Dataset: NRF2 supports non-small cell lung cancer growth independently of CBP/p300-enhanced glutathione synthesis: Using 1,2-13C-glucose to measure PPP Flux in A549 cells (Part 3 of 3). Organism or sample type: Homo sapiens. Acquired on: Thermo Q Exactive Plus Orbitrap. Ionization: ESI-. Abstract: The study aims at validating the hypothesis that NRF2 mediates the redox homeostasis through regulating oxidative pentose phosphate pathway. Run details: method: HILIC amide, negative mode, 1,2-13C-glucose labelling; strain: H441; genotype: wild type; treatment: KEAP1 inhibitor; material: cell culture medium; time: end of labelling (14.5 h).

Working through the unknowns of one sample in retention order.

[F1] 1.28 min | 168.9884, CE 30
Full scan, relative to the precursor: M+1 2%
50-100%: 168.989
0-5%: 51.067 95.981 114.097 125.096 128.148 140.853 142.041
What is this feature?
Reads as inorganic or metal-containing ion. A better scan would help confirm this.

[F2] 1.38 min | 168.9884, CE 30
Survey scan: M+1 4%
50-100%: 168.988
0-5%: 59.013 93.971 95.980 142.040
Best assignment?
Reads as inorganic or metal-containing ion. A better scan would help confirm this.

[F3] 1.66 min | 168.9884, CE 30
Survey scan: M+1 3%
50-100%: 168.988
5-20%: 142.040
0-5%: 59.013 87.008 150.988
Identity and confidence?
Reads as inorganic or metal-containing ion. A better scan would help confirm this.
